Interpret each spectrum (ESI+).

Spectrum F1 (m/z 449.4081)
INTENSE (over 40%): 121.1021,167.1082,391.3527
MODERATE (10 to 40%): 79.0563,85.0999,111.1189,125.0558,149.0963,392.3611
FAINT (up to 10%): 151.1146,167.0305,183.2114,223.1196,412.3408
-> By mass alone: 121.1021 C9H13+, 85.0999 C6H13+. Ranked ion formulas (unconfirmed): C28H53N2O2+, score 0.36. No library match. tR 18.8 min.

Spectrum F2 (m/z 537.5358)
INTENSE (over 40%): 299.3042 [C18H39N2O+],537.5335 [C34H69N2O2+ precursor]
MODERATE (10 to 40%): 281.2937 [C18H37N2+],282.2794 [C18H36NO+],300.3072
FAINT (up to 10%): 271.2713,283.2818
-> [M+H]+ of C34H68N2O2; a weak lead is N-[2-(hexadecanoylamino)ethyl]hexadecanamide, CCCCCCCCCCCCCCCC(=O)NCCNC(=O)CCCCCCCCCCCCCCC or something close to it. Class: Fatty Acyls. tR 18.8 min.
Chance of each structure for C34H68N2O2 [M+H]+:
  N-[2-(hexadecanoylamino)ethyl]hexadecanamide, CCCCCCCCCCCCCCCC(=O)NCCNC(=O)CCCCCCCCCCCCCCC 66%
  something else 34%

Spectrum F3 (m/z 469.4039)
INTENSE (over 40%): 191.1791 [C14H23+],409.3810 [C30H49+],469.4013 [C32H53O2+ precursor]
MODERATE (10 to 40%): 109.1007 [C8H13+],123.1179 [C9H15+],135.1166 [C10H15+],149.1316 [C11H17+],163.1472 [C12H19+],189.1634 [C14H21+],203.1784 [C15H23+],205.1937 [C15H25+],217.1940 [C16H25+],219.2085 [C16H27+],410.3830
-> Likely formula C32H52O2 ([M+H]+, ion C32H53O2+). Class: Prenol lipids. tR 18.9 min.
Chance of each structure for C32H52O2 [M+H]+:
  beta-amyrin acetate, CC(=O)OC1CCC2(C)C(CCC3(C)C2CC=C2C4CC(C)(C)CCC4(C)CCC23C)C1(C)C 7%
  CC(=O)OC1CCC2(C)C(CCC3(C)C2CC=C2C4C(C)C(C)CCC4(C)CCC23C)C1(C)C 7%
  something else 86%

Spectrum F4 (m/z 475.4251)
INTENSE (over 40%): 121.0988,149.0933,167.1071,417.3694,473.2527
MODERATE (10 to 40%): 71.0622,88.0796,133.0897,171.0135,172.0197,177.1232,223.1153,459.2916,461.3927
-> No confident formula. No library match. tR 18.9 min.

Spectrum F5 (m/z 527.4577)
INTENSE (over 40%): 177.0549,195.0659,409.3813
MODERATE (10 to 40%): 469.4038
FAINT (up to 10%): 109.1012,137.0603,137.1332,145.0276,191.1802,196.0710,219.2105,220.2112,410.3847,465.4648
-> Ion formula C34H59N2O2+; adduct and structure open. This ion alone may not settle the call. tR 19.0 min.

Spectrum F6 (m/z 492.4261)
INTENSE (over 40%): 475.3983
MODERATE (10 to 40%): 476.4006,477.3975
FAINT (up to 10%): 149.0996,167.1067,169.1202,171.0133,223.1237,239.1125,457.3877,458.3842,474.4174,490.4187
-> Mass differences fit NH3 to 475.3983. Ranked ion formulas (unconfirmed): C27H58NO6+, score 0.87. Under C27H58NO6+: assigned ions: 475.3983 C27H55O6+, 474.4174 C27H56NO5+, 457.3877 C27H53O5+. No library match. tR 19.0 min.

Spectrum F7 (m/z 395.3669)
INTENSE (over 40%): 191.1779 [C14H23+],205.1966 [C15H25+],379.2536,395.3656 [C29H47+ precursor]
MODERATE (10 to 40%): 95.0862 [C7H11+],109.1010 [C8H13+],123.1172 [C9H15+],135.1178 [C10H15+],149.1333 [C11H17+],163.1512,169.1198,177.1641 [C13H21+],217.1948 [C16H25+],358.3216
-> Best ion formula, uncertain: C29H47+. tR 19.1 min.

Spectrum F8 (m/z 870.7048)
INTENSE (over 40%): 708.6501 [C44H86NO5+],709.6535 [C48H85O3+]
MODERATE (10 to 40%): 710.6542
FAINT (up to 10%): 262.2531,280.2639,690.6411 [C44H84NO4+],691.6420,870.7017 [C50H96NO10+ precursor]
-> Likely formula C50H95NO10 ([M+H]+, ion C50H96NO10+). tR 19.1 min.

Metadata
Instrument: Maxis II q-TOF
Preparation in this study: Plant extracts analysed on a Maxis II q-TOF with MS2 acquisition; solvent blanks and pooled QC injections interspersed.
Sample: run type: pooled QC
Project: Various plant parts
